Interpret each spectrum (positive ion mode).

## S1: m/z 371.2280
79.0550 ... 2%, 87.0447 ... 5% (C4H7O2+), 89.0604 ... 100% (C4H9O2+), 133.0862 ... 54% (C6H13O3+), 175.0757 ... 2%, 177.1127 ... 11% (C8H17O4+), 189.0920 ... 2%, 203.0713 ... 2%, 283.1750 ... 2%, 289.1088 ... 3%, 307.1184 ... 3%, 327.2023 ... 2%, 335.1141 ... 3%, 336.1129 ... 3%, 371.2291 ... 3% (C16H35O9+ (precursor))
Best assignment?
[M+H]+ of C16H34O9, probably Octaethylene glycol, OCCOCCOCCOCCOCCOCCOCCOCCO. Estimated probability 0.88. Eluted at 177 s.
Candidates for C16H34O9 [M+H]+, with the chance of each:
  Octaethylene glycol, OCCOCCOCCOCCOCCOCCOCCOCCO, p=0.88
  not listed, p=0.12

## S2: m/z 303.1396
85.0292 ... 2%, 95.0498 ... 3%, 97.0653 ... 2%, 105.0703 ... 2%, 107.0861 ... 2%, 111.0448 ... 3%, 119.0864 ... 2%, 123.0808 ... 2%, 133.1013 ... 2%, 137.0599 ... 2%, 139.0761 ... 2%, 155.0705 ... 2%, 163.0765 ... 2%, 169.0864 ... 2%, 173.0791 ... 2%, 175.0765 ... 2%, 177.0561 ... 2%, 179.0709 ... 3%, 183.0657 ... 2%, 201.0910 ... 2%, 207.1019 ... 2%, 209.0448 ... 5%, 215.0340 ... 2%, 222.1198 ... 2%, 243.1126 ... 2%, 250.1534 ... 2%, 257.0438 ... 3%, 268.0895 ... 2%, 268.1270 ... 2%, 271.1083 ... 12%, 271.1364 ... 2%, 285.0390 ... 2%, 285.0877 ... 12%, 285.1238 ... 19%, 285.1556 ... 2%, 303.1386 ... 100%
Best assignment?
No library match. No formula scored well. By mass alone: 133.1013 C10H13+, 119.0864 C9H11+, 111.0448 C6H7O2+, 107.0861 C8H11+, 105.0703 C8H9+, 97.0653 C6H9O+, 95.0498 C6H7O+, 85.0292 C4H5O2+. Eluted at 181 s.

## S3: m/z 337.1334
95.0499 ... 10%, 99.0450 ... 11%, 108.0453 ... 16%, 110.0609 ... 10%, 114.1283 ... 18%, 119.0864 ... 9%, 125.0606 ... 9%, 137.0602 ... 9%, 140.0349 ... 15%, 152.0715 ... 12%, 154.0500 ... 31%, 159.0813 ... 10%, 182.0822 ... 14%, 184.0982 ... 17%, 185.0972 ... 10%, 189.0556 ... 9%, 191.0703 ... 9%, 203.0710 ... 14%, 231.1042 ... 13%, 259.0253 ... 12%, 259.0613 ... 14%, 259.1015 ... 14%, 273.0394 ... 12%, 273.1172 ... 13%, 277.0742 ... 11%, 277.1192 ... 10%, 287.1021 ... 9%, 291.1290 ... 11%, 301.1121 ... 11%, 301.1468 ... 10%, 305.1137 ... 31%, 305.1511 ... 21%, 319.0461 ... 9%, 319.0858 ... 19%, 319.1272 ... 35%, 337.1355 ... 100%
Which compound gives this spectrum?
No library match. No formula scored well. Neutral losses: CH2O2 to 291.1290. By mass alone: 152.0715 C8H10NO2+, 140.0349 C6H6NO3+, 125.0606 C7H9O2+, 119.0864 C9H11+, 114.1283 C7H16N+, 110.0609 C6H8NO+, 108.0453 C6H6NO+, 99.0450 C5H7O2+, 95.0499 C6H7O+. Eluted at 181 s.

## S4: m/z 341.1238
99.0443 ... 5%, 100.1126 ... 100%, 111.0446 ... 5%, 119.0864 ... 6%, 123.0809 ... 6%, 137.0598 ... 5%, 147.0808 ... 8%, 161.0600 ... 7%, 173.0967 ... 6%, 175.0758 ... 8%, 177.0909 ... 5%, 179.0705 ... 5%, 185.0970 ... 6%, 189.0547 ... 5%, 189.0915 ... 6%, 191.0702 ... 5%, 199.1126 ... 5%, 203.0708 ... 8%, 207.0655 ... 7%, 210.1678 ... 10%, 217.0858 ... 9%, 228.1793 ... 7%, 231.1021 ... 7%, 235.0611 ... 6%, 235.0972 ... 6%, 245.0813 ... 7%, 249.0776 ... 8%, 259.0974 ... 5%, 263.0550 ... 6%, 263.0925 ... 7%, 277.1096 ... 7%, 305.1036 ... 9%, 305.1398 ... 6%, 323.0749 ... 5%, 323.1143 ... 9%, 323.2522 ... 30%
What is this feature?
Likely calcium adduct ion: CaC13H26O6Na+. Estimated probability 0.56. Eluted at 181 s.

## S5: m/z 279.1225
99.0449 ... 31% (C5H7O2+), 105.0706 ... 25% (C8H9+), 121.0655 ... 24% (C8H9O+), 125.0843 ... 35%, 127.0399 ... 25% (C6H7O3+), 131.0862 ... 25% (C10H11+), 133.1021 ... 29% (C10H13+), 145.0656 ... 37% (C10H9O+), 145.1020 ... 35% (C11H13+), 159.0814 ... 34% (C11H11O+), 163.0762 ... 31% (C10H11O2+), 173.0956 ... 59%, 175.0765 ... 28% (C11H11O2+), 187.0767 ... 28% (C12H11O2+), 187.1129 ... 34% (C13H15O+), 188.0720 ... 38%, 191.0714 ... 29% (C11H11O3+), 191.1077 ... 33% (C12H15O2+), 195.0858 ... 28%, 201.0555 ... 33% (C12H9O3+), 201.0926 ... 27% (C13H13O2+), 215.1068 ... 44% (C14H15O2+), 219.0305 ... 32%, 219.0653 ... 34% (C12H11O4+), 219.0795 ... 35%, 219.1025 ... 26% (C13H15O3+), 233.0465 ... 29%, 233.0823 ... 39% (C13H13O4+), 233.1156 ... 44%, 233.1724 ... 100%, 243.0672 ... 24%, 247.1462 ... 25%, 261.0431 ... 31%, 261.0793 ... 45%, 261.1229 ... 53%, 261.1683 ... 26%
What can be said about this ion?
Likely formula C15H18O5 ([M+H]+, ion C15H19O5+). Estimated probability 0.74. Eluted at 183 s.

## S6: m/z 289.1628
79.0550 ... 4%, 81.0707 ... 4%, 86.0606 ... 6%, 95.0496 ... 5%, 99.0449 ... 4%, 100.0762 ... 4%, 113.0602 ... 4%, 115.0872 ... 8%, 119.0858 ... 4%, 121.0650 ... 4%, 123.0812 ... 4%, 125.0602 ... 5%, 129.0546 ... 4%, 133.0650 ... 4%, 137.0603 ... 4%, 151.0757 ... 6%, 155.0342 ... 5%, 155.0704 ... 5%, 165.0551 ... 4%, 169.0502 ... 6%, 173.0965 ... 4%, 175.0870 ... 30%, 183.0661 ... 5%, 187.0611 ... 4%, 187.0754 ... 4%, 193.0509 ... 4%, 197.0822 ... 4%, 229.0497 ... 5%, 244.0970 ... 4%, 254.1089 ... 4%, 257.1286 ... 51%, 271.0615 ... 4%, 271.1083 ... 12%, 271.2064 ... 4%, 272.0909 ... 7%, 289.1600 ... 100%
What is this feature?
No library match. No formula scored well. By mass alone: 123.0812 C8H11O+, 119.0858 C9H11+, 115.0872 C5H11N2O+, 100.0762 C5H10NO+, 95.0496 C6H7O+, 86.0606 C4H8NO+, 81.0707 C6H9+, 79.0550 C6H7+. Eluted at 183 s.

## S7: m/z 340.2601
96.0814 ... 20% (C6H10N+), 99.0445 ... 2%, 113.1075 ... 11% (C6H13N2+), 114.0917 ... 21% (C6H12NO+), 129.0548 ... 3%, 209.1650 ... 46% (C12H21N2O+), 217.0860 ... 3%, 226.1922 ... 7% (C12H24N3O+), 227.1754 ... 19% (C12H23N2O2+), 231.1023 ... 2%, 243.1338 ... 3%, 277.1077 ... 3%, 287.0921 ... 3%, 287.1279 ... 2%, 305.1026 ... 6%, 305.1388 ... 3%, 322.2491 ... 100% (C18H32N3O2+), 323.1127 ... 7%, 323.1491 ... 2%, 340.2595 ... 81% (C18H34N3O3+ (precursor))
Which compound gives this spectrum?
Tentatively O=C1CCCCCNC(=O)CCCCCNC(=O)CCCCCN1 (C18H33N3O3, [M+H]+). Class: Lactams. Estimated probability 0.67. Eluted at 184 s.
Candidates, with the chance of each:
  O=C1CCCCCNC(=O)CCCCCNC(=O)CCCCCN1 as [M+H]+, p=0.67
  6-[6-(6-aminohexanoylamino)hexanoylamino]hexanoic acid, NCCCCCC(=O)NCCCCCC(=O)NCCCCCC(=O)O as [M+H-H2O]+, p=0.03
  not listed, p=0.30

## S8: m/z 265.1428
93.0704 ... 31% (C7H9+), 95.0498 ... 37% (C6H7O+), 99.0445 ... 41% (C5H7O2+), 105.0703 ... 53% (C8H9+), 109.0653 ... 41% (C7H9O+), 111.0445 ... 34% (C6H7O2+), 119.0858 ... 75% (C9H11+), 121.0653 ... 48% (C8H9O+), 123.0808 ... 33% (C8H11O+), 131.0858 ... 44% (C10H11+), 135.0806 ... 88% (C9H11O+), 145.1013 ... 59% (C11H13+), 147.0806 ... 55% (C10H11O+), 157.1017 ... 42% (C12H13+), 159.0655 ... 37% (C7H11O4+), 159.0807 ... 70% (C11H11O+), 159.1170 ... 65% (C12H15+), 161.0963 ... 65% (C11H13O+), 165.0913 ... 47% (C10H13O2+), 173.0964 ... 57% (C12H13O+), 173.1326 ... 38% (C13H17+), 175.0755 ... 100% (C11H11O2+), 175.1117 ... 72% (C12H15O+), 187.1118 ... 72% (C13H15O+), 193.0854 ... 29%, 201.0903 ... 30%, 201.1276 ... 63% (C14H17O+), 203.1067 ... 70% (C13H15O2+), 205.0852 ... 37%, 211.1120 ... 37% (C15H15O+), 219.1008 ... 44%, 229.1221 ... 48%, 247.1347 ... 66% (C15H19O3+), 249.0066 ... 44%, 250.0140 ... 76%, 265.1459 ... 91% (C15H21O4+ (precursor))
What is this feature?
Ion formula C15H21O4+; adduct and structure open. This scan alone may not settle the call. Estimated probability 0.95. Eluted at 185 s.

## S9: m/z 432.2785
87.0449 ... 9% (C4H7O2+), 89.0604 ... 100% (C4H9O2+), 99.0446 ... 7% (C5H7O2+), 100.0763 ... 4%, 127.0399 ... 4%, 133.0862 ... 66% (C6H13O3+), 137.0599 ... 3%, 177.1125 ... 18% (C8H17O4+), 191.0714 ... 4%, 217.0497 ... 4%, 231.0654 ... 4%, 247.0608 ... 3%, 259.0602 ... 4%, 263.0921 ... 4%, 273.0771 ... 4%, 277.0730 ... 3%, 277.1086 ... 4%, 291.0867 ... 4%, 305.1036 ... 4%, 315.1228 ... 4%, 319.0825 ... 3%, 319.1176 ... 3%, 323.0769 ... 3%, 327.2018 ... 4%, 333.0966 ... 4%, 333.1320 ... 4%, 351.1073 ... 6%, 351.1447 ... 3%, 361.1285 ... 5%, 365.0879 ... 6%, 379.1019 ... 7%, 379.1391 ... 5%, 397.1116 ... 6%, 397.1538 ... 3%, 415.1183 ... 3%, 415.2542 ... 19% (C18H39O10+)
Which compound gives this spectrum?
[M+NH4]+ of C18H38O10, probably Nonaethylene glycol, OCCOCCOCCOCCOCCOCCOCCOCCOCCO. Class: Organooxygen compounds. Estimated probability 0.83. Eluted at 185 s.
Candidates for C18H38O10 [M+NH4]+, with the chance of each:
  Nonaethylene glycol, OCCOCCOCCOCCOCCOCCOCCOCCOCCO, p=0.83
  not listed, p=0.17

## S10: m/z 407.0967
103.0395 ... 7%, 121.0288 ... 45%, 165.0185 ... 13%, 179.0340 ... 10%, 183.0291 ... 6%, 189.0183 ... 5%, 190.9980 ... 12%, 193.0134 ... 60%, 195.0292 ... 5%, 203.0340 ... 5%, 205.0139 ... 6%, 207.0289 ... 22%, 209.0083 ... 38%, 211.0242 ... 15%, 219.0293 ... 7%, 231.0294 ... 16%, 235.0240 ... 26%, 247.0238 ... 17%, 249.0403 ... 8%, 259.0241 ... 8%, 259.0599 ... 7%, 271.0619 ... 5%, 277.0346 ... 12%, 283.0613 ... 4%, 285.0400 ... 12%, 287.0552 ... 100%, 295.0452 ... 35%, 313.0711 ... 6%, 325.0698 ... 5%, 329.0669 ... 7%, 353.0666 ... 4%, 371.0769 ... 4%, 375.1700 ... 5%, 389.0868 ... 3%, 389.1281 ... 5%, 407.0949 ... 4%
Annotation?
Reads as metal adduct ion. Estimated probability 0.67. Eluted at 186 s.

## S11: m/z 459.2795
87.0446 ... 6% (C4H7O2+), 89.0604 ... 100% (C4H9O2+), 95.0498 ... 9% (C6H7O+), 109.0291 ... 6% (C6H5O2+), 109.0661 ... 6% (C7H9O+), 111.0449 ... 7% (C6H7O2+), 128.0710 ... 6%, 133.0862 ... 60% (C6H13O3+), 135.0826 ... 4%, 153.0547 ... 5% (C8H9O3+), 177.1123 ... 12% (C8H17O4+), 215.0723 ... 8% (C13H11O3+), 299.1285 ... 5%, 321.1320 ... 5%, 424.1320 ... 6%
Which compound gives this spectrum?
[M+H]+ of C20H42O11, probably decaethylene glycol, OCCOCCOCCOCCOCCOCCOCCOCCOCCOCCO. Class: Organooxygen compounds. Estimated probability 0.88. Eluted at 187 s.
Candidates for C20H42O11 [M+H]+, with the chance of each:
  decaethylene glycol, OCCOCCOCCOCCOCCOCCOCCOCCOCCOCCO, p=0.88
  not listed, p=0.12

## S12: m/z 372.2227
87.0446 ... 6% (C4H7O2+), 89.0604 ... 52% (C4H9O2+), 99.0812 ... 4%, 117.0551 ... 100% (C5H9O3+), 133.0863 ... 40% (C6H13O3+), 161.0811 ... 11% (C7H13O4+), 177.0914 ... 3%, 177.1122 ... 6% (C8H17O4+), 189.0911 ... 5% (C12H13O2+), 203.1073 ... 4% (C13H15O2+), 213.0921 ... 3%, 217.1230 ... 3%, 221.1377 ... 4%, 231.1019 ... 5%, 239.1495 ... 3%, 245.1180 ... 6%, 259.0975 ... 4%, 263.0928 ... 3%, 273.1128 ... 5%, 277.0719 ... 4%, 277.1077 ... 7%, 291.0869 ... 4%, 291.1231 ... 10%, 301.1084 ... 3%, 309.0969 ... 5%, 309.1342 ... 5%, 319.0816 ... 4%, 319.1184 ... 9%, 319.1556 ... 4%, 337.0922 ... 7%, 337.1289 ... 17%, 337.1661 ... 5%, 355.1024 ... 4%, 355.1390 ... 6%, 355.1961 ... 8% (C15H31O9+), 355.2344 ... 9%
Best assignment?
[M+NH4]+ of C15H30O9; a weak lead is COC(=O)COCCOCCOCCOCCOCCOCCO or something close to it. Class: Carboxylic acids and derivatives. Estimated probability 0.51. Eluted at 190 s.
Candidates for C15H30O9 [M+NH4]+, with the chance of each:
  COC(=O)COCCOCCOCCOCCOCCOCCO, p=0.17
  O=C(O)CCOCCOCCOCCOCCOCCOCCO, p=0.04
  not listed, p=0.79

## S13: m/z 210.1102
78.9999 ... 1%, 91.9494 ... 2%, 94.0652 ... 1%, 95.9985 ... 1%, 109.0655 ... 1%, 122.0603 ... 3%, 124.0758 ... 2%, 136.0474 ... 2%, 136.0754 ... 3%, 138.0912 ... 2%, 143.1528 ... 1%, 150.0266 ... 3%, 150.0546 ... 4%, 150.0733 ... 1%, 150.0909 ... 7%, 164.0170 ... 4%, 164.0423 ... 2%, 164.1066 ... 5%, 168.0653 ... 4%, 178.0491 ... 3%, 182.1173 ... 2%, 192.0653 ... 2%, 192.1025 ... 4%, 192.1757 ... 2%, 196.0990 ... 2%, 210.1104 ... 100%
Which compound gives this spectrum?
Ion formula C9H17NNaO3+; adduct and structure open. Another ion of the same compound would help confirm this. Eluted at 191 s.

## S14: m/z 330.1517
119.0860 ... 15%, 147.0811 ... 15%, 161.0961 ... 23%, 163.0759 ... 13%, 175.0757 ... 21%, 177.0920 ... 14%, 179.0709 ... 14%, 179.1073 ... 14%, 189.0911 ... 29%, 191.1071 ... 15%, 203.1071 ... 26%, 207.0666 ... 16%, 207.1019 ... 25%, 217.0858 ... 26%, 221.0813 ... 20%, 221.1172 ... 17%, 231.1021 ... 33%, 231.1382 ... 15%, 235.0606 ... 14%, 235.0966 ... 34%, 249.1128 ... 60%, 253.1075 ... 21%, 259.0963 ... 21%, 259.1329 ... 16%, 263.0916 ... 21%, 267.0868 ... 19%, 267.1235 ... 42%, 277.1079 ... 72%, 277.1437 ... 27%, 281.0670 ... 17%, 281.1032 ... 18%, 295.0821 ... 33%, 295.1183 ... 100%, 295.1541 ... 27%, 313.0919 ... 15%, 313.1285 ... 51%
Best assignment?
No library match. No formula scored well. By mass alone: 119.0860 C9H11+. Eluted at 194 s.

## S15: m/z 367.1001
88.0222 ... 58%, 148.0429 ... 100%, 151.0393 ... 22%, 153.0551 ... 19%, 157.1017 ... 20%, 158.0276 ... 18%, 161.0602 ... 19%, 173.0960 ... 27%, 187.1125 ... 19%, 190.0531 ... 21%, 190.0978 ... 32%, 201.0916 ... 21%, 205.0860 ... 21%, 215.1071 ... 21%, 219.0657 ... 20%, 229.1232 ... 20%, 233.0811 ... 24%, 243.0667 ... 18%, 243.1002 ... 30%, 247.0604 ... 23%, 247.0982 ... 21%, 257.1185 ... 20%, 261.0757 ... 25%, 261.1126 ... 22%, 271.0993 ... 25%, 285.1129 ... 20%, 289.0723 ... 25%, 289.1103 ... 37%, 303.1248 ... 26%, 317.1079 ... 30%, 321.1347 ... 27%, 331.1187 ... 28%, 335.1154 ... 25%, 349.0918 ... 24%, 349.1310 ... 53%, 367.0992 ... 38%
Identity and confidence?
Tentative composition C15H20NaO9+. Another ion of the same compound would help confirm this. Eluted at 196 s.

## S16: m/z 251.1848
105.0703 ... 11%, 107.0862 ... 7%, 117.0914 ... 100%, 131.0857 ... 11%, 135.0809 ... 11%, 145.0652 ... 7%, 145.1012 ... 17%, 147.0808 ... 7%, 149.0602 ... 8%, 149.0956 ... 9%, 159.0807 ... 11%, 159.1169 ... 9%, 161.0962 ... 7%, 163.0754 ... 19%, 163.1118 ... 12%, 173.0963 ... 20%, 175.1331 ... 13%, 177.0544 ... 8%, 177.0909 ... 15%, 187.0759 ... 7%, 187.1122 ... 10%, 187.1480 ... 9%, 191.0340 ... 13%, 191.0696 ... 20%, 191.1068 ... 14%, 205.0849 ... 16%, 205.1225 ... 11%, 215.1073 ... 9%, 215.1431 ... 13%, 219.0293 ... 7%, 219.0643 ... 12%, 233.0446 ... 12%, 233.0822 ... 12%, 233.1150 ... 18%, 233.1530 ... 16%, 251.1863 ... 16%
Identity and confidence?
Ion formula C12H27O5+; adduct and structure open. This scan alone may not settle the call. Eluted at 200 s.

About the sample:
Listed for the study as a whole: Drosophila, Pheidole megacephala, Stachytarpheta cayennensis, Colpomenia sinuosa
Mass spectrometer: Q Exactive
Extract: methanol (100%)
Latitude and longitude as deposited: 21.62 N, 158.02 W
Material: seawater dissolved organic matter
Method: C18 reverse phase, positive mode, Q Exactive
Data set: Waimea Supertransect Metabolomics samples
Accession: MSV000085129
